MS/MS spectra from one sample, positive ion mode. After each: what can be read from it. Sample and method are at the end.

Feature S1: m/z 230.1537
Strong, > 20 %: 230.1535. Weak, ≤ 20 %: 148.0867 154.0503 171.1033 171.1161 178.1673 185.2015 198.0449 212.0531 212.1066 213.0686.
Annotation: Ion formula probably C15H20NO+. A better scan would help confirm this. Eluted at 4.6 min.

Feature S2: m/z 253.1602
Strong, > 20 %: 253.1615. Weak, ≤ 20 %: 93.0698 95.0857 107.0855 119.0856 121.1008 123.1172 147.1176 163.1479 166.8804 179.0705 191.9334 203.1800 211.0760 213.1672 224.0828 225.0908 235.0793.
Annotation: Low-mass fragments fit 121.1008 C9H13+, 107.0855 C8H11+, 95.0857 C7H11+. No confident formula. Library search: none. Eluted at 5.7 min.

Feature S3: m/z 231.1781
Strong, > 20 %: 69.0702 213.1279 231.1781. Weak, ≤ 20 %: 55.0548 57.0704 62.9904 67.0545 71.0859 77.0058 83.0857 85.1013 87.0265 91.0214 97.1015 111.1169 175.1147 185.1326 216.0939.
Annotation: Precursor loses C4H8 to 175.1147. Peaks explained: 69.0702 C5H9+, 57.0704 C4H9+. Likely formula C13H26OS ([M+H]+, ion C13H27OS+). Confidence 0.73. Eluted at 5.8 min.
Structure candidates for C13H26OS [M+H]+, most likely first: 1-sulfinyltridecane, CCCCCCCCCCCCC=S=O 10%; none of these 90%

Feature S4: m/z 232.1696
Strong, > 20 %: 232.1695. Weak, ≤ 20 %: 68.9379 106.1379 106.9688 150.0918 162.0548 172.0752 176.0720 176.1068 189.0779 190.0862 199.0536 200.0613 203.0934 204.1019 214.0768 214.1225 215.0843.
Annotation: Precursor loses C4H8 to 176.1068. Ion formula probably C15H22NO+. May be an in-source fragment. Eluted at 4.7 min.

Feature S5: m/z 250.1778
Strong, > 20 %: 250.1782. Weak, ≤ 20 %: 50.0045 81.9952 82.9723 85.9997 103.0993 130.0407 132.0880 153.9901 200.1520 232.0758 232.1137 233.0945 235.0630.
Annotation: The ion is C13H25NNaO2+. This ion alone may not settle the call. Eluted at 4.7 min.

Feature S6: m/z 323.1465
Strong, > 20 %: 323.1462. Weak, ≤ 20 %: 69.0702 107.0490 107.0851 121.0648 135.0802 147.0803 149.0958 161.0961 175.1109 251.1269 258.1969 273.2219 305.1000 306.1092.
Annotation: Ion formula probably C15H24NaO6+. A better scan would help confirm this. Confidence 0.76. Eluted at 5.3 min.

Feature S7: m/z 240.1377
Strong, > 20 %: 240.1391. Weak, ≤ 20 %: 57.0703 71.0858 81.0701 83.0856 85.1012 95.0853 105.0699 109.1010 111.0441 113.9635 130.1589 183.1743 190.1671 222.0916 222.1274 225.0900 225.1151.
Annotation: Precursor loses H2O to 222.1274. Ion formula probably C16H18NO+. A better scan would help confirm this. Eluted at 4.9 min.

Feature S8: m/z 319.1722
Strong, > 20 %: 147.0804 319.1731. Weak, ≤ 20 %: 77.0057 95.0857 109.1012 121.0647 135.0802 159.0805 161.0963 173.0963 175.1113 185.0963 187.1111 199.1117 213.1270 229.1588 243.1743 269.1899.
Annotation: Low-mass fragments fit 121.0647 C8H9O+, 109.1012 C8H13+, 95.0857 C7H11+. No confident formula. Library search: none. Eluted at 5.2 min.

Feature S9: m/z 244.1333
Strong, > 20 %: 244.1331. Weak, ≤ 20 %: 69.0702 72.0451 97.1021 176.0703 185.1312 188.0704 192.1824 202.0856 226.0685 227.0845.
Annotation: Precursor loses C3H6 to 202.0856, C4H8 to 188.0704, C5H8 to 176.0703. Assigned ions: 202.0856 C12H12NO2+, 176.0703 C10H10NO2+. Likely formula C15H17NO2 ([M+H]+, ion C15H18NO2+). Confidence 0.74. Eluted at 5.0 min.
Structure candidates for C15H17NO2 [M+H]+, most likely first: C=CC(C)(C)n1cc(C(=O)OC)c2ccccc21 6%; COc1c(C=CC(C)C)c(O)nc2ccccc12 (in silico) 3%; 2,3,3,9-tetramethyl-2H-furo[2,3-b]quinolin-4-one, CC1Oc2c(c(=O)c3ccccc3n2C)C1(C)C 3%; none of these 88%

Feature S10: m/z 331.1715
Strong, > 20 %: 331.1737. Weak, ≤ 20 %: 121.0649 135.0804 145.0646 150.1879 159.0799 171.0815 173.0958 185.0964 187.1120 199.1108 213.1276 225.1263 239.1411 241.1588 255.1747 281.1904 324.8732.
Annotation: Low-mass fragments fit 173.0958 C12H13O+, 145.0646 C10H9O+, 121.0649 C8H9O+. No confident formula. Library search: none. Eluted at 5.2 min.

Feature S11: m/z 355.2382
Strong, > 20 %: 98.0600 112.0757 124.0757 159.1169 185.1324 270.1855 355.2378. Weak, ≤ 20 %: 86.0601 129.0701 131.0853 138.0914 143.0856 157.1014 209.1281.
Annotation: Ion formula probably C22H31N2O2+. Confidence 0.77. Eluted at 4.9 min.

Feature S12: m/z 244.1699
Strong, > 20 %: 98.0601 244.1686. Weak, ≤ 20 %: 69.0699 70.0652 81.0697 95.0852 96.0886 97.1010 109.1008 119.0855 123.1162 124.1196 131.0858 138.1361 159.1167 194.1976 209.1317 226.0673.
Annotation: Fragments: 159.1167 C12H15+, 131.0858 C10H11+, 98.0601 C5H8NO+. Ion formula probably C16H22NO+. Confidence 0.88. Eluted at 5.4 min.

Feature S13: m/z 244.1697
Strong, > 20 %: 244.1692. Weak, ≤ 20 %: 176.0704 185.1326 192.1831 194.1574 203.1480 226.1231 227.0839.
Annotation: Ion formula probably C16H22NO+. A better scan would help confirm this. Eluted at 5.0 min.

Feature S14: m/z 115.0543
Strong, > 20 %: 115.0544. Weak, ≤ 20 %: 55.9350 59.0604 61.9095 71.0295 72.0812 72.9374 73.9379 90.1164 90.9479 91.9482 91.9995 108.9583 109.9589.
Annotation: Ion formula probably C9H7+. May be an in-source fragment. Eluted at 5.6 min.

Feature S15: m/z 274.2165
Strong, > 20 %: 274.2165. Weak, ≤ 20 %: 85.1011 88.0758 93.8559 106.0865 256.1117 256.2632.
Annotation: The ion is C18H28NO+. A better scan would help confirm this. Eluted at 5.0 min.

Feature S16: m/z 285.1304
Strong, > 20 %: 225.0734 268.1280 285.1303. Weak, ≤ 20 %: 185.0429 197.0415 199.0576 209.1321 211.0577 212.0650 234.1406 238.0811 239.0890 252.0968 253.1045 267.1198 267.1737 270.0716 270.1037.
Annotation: Precursor loses H2O to 267.1198, CH4O to 253.1045, C2H6O to 239.0890. Ranked ion formulas (unconfirmed): C18H21OS+ (75% of fragment height). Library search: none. Eluted at 5.7 min.

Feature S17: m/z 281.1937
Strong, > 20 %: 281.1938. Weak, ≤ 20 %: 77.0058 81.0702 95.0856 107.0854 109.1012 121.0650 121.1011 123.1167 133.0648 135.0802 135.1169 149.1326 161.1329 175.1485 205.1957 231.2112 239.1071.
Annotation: Ranked ion formulas (unconfirmed): C17H29OS+ (90% of fragment height). Under C17H29OS+: peaks explained: 231.2112 C17H27+, 135.1169 C10H15+, 109.1012 C8H13+, 95.0856 C7H11+. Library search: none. Eluted at 5.8 min.

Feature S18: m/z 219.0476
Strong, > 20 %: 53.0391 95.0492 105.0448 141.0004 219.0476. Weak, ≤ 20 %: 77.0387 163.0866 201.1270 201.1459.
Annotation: Precursor loses C6H6 to 141.0004. Fragments: 141.0004 C6H5O2S+, 95.0492 C6H7O+. Likely Diphenylsulfone, O=S(=O)(c1ccccc1)c1ccccc1 (C12H10O2S, [M+H]+). Likely class: Benzene and substituted derivatives. Confidence 0.90. Eluted at 4.8 min.
Structure candidates for C12H10O2S [M+H]+, most likely first: Diphenylsulfone, O=S(=O)(c1ccccc1)c1ccccc1 90%; none of these 10%

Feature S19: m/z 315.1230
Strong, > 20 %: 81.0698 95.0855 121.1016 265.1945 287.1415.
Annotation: Fragment formulas: 95.0855 C7H11+, 81.0698 C6H9+. Ion formula probably C18H19O5+. Confidence 0.52. Eluted at 5.9 min.

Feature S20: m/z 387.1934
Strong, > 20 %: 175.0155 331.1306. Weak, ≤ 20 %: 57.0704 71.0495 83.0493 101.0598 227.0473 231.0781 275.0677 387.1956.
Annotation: Precursor loses C4H8 to 331.1306. Assigned ions: 83.0493 C5H7O+, 71.0495 C4H7O+. Ion formula probably C21H27N2O5+. Eluted at 5.5 min.

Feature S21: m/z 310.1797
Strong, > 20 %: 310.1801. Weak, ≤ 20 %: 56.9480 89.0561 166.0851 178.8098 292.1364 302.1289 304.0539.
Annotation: Ion formula probably C20H24NO2+. A better scan would help confirm this. Eluted at 5.1 min.

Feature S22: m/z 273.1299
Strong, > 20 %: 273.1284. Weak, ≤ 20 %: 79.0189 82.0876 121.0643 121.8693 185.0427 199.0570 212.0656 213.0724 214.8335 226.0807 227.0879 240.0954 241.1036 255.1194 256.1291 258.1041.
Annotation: Precursor loses H2O to 255.1194, CH4O to 241.1036, C2H6O to 227.0879. No confident formula. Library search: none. Eluted at 5.8 min.

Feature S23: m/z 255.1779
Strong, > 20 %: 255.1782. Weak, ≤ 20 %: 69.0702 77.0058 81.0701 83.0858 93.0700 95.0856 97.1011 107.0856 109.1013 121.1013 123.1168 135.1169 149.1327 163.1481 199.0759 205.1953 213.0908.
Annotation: Assigned ions: 109.1013 C8H13+, 95.0856 C7H11+. Ion formula probably C15H27OS+. Confidence 0.76. Eluted at 5.7 min.

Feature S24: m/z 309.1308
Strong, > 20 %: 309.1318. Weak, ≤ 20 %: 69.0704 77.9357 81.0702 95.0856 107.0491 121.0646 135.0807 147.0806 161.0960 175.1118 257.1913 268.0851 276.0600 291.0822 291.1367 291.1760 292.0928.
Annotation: Ion formula probably C14H22NaO6+. This ion alone may not settle the call. Confidence 0.86. Eluted at 4.9 min.

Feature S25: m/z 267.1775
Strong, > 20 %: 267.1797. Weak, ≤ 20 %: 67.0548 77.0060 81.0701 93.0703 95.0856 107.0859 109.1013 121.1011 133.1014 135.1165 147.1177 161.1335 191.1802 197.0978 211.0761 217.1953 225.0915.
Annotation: Low-mass fragments fit 121.1011 C9H13+, 109.1013 C8H13+, 95.0856 C7H11+. No confident formula. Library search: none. Eluted at 5.8 min.

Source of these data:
Source given for the study: environmental samples
MS platform: Q Exactive
Sample: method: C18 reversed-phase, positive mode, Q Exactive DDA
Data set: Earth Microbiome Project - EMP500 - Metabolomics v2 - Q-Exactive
